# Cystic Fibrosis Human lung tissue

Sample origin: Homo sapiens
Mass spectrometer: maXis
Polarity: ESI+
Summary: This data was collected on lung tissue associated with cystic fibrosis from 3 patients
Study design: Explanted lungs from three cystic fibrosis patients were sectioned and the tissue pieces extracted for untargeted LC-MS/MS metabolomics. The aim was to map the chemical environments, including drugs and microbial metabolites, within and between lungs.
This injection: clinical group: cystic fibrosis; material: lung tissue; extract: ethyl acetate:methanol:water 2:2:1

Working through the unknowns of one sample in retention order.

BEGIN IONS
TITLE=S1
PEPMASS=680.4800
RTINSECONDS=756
184.074 34
383.143 8 C22H24O4P+
439.204 23 C26H32O4P+
440.208 6
495.267 77 C30H40O4P+
496.270 22
551.328 28 C34H48O4P+
552.329 8
607.390 14 C38H56O4P+
608.394 6
663.455 100 C42H64O4P+
664.458 38
665.457 10
678.508 12
END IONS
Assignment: Best ion formula, uncertain: C42H67NO4P+. Likely class: Organic phosphoric acids and derivatives.

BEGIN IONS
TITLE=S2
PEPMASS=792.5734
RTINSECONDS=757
184.074 16
337.275 4 C21H37O3+
339.290 100 C21H39O3+
340.292 26
341.300 5
739.528 11 C42H76O8P+
740.530 6
757.543 4 C42H78O9P+
END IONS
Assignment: C42H83NO10P+; most likely C42H79O10P as [M+NH4]+. No structure assigned. Likely class: Glycerophospholipids.

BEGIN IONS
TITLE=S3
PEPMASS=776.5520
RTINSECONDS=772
146.981 5
184.074 100
195.003 12
339.287 23 C21H39O3+
340.292 7
341.304 8 C21H41O3+
603.529 5
772.518 12
773.527 8
773.598 4
END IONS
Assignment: Best ion formula, uncertain: C45H79NO7P+.

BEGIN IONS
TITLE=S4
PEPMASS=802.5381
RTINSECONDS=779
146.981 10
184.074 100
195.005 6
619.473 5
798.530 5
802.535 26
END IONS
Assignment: Ion formula C44H78NNaO8P+; adduct and structure open. Likely class: Glycerophospholipids. A better scan would help confirm this.

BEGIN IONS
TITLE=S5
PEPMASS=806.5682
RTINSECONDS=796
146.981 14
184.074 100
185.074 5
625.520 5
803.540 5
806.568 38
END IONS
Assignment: C46H81NO8P+; most likely C46H80NO8P as [M+H]+. No structure assigned. Likely class: Glycerophospholipids.

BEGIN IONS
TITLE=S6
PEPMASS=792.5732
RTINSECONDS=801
109.098 5
146.980 10
184.073 31
185.075 5
198.973 14
265.253 6 C18H33O+
339.289 15 C21H39O3+
340.293 5
341.305 8 C21H41O3+
603.535 100 C39H71O4+
604.537 41
605.538 7
782.570 7
788.604 7
END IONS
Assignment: Best ion formula, uncertain: C42H83NO10P+. A better scan would help confirm this.

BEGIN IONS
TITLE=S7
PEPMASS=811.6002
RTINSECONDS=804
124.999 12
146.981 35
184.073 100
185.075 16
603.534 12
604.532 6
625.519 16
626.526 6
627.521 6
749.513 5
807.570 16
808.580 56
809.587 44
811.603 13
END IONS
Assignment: Best ion formula, uncertain: C46H85NO8P+. What was isolated is the M+1 isotope of that ion.

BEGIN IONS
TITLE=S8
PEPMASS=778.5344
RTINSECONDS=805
146.982 62
184.073 100
226.954 9
339.292 18
341.302 13 C21H41O3+
387.283 9
417.237 9
573.473 11
577.523 20 C37H69O4+
595.479 16
599.498 11
603.531 16
604.539 14
778.533 88 C44H77NO8P+ precursor
END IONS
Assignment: C44H77NO8P+; most likely C44H76NO8P as [M+H]+. No structure assigned.

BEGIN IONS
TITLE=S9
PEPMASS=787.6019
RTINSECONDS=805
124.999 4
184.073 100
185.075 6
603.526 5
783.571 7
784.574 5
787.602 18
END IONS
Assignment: Ion formula C44H85NO8P+; adduct and structure open. Likely class: Glycerophospholipids. What was isolated is the M+1 isotope of that ion.

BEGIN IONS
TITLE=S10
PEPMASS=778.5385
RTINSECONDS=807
146.983 92
184.074 100
185.074 10
237.219 11
339.289 40 C21H39O3+
340.296 11
341.304 22 C21H41O3+
573.498 11
577.525 17
595.471 22
599.501 18 C39H67O4+
603.532 32
604.537 21
778.536 86
END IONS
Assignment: Tentatively the lipid PC 36:6 (C44H76NO8P, [M+H]+). A better scan would help confirm this.

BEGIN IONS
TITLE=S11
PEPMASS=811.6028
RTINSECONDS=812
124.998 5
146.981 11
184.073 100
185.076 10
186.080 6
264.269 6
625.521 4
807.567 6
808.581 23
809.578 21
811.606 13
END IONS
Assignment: Likely the lipid PC 38:4 (C46H84NO8P, [M+H]+). What was isolated is the M+1 isotope of that ion.

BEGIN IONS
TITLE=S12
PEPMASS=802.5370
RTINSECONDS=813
124.998 5
146.980 8
184.074 100
195.003 5
341.301 6
459.255 5
461.266 13 C23H42O7P+
619.471 5
798.525 4
798.579 4
799.554 14
800.548 9
802.540 17 C46H77NO8P+ precursor
END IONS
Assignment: C46H77NO8P+; most likely C46H76NO8P as [M+H]+. No structure assigned. Likely class: Glycerophospholipids. A better scan would help confirm this.

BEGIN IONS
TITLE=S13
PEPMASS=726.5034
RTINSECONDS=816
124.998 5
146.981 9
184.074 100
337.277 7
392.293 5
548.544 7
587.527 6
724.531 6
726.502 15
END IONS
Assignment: Likely the lipid PC 32:4 (C40H72NO8P, [M+H]+).

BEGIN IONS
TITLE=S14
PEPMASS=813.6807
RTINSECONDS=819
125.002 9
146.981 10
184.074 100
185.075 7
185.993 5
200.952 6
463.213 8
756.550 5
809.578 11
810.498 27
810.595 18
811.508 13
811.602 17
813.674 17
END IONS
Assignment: Likely the lipid SM 42:2;O2 (C47H93N2O6P, [M+H]+). A better scan would help confirm this.

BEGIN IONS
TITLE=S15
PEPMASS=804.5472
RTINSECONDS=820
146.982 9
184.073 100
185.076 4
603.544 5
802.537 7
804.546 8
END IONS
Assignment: Likely the lipid PC 38:7 (C46H78NO8P, [M+H]+). A better scan would help confirm this.

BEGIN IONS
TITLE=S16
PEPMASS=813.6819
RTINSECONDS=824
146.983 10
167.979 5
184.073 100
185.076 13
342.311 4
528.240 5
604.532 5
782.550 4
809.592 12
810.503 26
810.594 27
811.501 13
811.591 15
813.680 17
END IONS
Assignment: Tentatively the lipid SM 42:2;O2 (C47H93N2O6P, [M+H]+).

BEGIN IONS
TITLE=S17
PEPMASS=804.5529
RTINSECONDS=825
146.981 29
184.074 100
185.080 5
341.309 6
460.260 6 C26H39NO4P+
603.531 10
623.500 4
625.516 9
800.541 9
801.553 16
802.527 15
804.546 13 C46H79NO8P+ precursor
END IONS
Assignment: Lipid PC 38:7 (C46H78NO8P, [M+H]+); chains and positions are not fixed. A better scan would help confirm this.

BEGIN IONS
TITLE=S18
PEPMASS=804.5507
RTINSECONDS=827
124.997 6
146.979 18
184.074 100
340.290 5
461.272 7
465.243 6 C25H38O6P+
603.535 6 C39H71O4+
621.482 5
625.511 9
801.539 7
801.573 10
802.533 11
802.542 9
804.554 17 C46H79NO8P+ precursor
END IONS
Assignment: Likely the lipid PC 38:7 (C46H78NO8P, [M+H]+). A better scan would help confirm this.

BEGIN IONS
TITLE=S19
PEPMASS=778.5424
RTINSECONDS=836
124.998 7
146.982 20
184.074 100
185.078 5
339.290 18 C21H39O3+
341.307 16 C21H41O3+
577.515 4
591.533 16 C38H71O4+
595.474 5
599.502 4 C39H67O4+
741.549 5
742.542 5
776.558 5
778.535 24 C44H77NO8P+ precursor
END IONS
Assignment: Best ion formula, uncertain: C44H77NO8P+. A better scan would help confirm this.

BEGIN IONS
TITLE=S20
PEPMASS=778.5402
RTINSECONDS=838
124.996 7
146.983 24
184.074 100
185.078 12
339.287 21 C21H39O3+
340.292 6
341.306 15 C21H41O3+
385.273 7
577.516 7
591.536 10 C38H71O4+
599.497 9
723.493 7 C41H72O8P+
741.531 7
778.530 23 C44H77NO8P+ precursor
END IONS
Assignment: C44H77NO8P+; most likely C44H76NO8P as [M+H]+. No structure assigned. Likely class: Glycerophospholipids. A better scan would help confirm this.

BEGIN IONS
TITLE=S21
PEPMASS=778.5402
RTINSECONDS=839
146.981 32
184.073 100
339.288 20 C21H39O3+
340.294 5
341.301 16
390.278 6
577.507 6
591.530 14
592.540 7
599.498 6
741.528 7
760.581 5
775.537 7
778.533 20 C44H77NO8P+ precursor
END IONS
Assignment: C44H77NO8P+; most likely C44H76NO8P as [M+H]+. No structure assigned. Likely class: Glycerophospholipids. A better scan would help confirm this.

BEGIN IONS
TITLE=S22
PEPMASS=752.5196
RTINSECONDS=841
146.982 34
184.075 100
185.072 7
364.253 9
385.277 5
386.267 9
392.290 7 C20H43NO4P+
542.488 6
569.453 7
570.440 6
725.559 9
748.519 11
750.531 14
END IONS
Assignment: Tentatively the lipid PC 34:5 (C42H74NO8P, [M+H]+). A better scan would help confirm this.

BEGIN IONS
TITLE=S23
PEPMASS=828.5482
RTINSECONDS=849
146.982 30
184.073 100
185.075 6
513.229 5
623.503 7
624.494 6
645.480 19
646.479 9
757.550 7
760.476 5
769.474 5 C43H71NaO8P+
770.467 4 C42H70NNaO8P+
808.598 4
828.547 50 C46H80NNaO8P+ precursor
END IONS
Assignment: Best ion formula, uncertain: C46H80NNaO8P+. Likely class: Glycerophospholipids.

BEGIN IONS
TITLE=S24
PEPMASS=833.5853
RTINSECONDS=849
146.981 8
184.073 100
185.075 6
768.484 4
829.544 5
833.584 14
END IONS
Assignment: Likely the lipid PC 40:7 (C48H82NO8P, [M+H]+). What was isolated is the M+1 isotope of that ion.

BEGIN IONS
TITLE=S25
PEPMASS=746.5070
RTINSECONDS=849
120.966 27
164.008 30
184.072 74
279.267 9 C19H35O+
385.266 16
463.223 7 C25H36O6P+
601.518 17 C39H69O4+
605.477 6
609.516 12
703.464 9 C41H68O7P+
704.462 7 C40H67NO7P+
725.542 8
742.533 8
746.507 100 C43H73NO7P+ precursor
END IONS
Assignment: Best ion formula, uncertain: C43H73NO7P+. A better scan would help confirm this.

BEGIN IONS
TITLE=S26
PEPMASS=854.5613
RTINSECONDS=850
146.983 26
184.073 100
577.517 16 C37H69O4+
599.499 7
671.503 15
673.500 11
767.457 9 C45H68O8P+
782.556 17
783.574 8
786.509 10 C45H73NO8P+
828.555 12 C48H79NO8P+
850.543 10
851.547 9
854.565 31 C50H81NO8P+ precursor
END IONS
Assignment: Best ion formula, uncertain: C50H81NO8P+. A better scan would help confirm this.

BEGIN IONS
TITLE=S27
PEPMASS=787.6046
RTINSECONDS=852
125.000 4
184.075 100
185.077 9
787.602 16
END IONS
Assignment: Ion formula C44H85NO8P+; adduct and structure open. Likely class: Glycerophospholipids. What was isolated is the M+1 isotope of that ion.

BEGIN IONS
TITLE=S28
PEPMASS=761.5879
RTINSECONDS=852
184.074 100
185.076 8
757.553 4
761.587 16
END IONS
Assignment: Likely the lipid PC 34:1 (C42H82NO8P, [M+H]+). What was isolated is the M+1 isotope of that ion.

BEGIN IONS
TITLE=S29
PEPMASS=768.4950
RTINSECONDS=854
146.983 14
167.981 13 CH8KNO4P+
184.074 100
185.076 8
226.952 22 C6H5KO5P+
430.910 10
625.518 17
626.526 8
725.555 17
726.560 8
764.560 19
765.563 21
766.543 20
768.490 35 C40H76KNO8P+ precursor
END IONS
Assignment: Tentatively the lipid PC 32:2 (C40H76NO8P, [M+K]+). This ion alone may not settle the call.
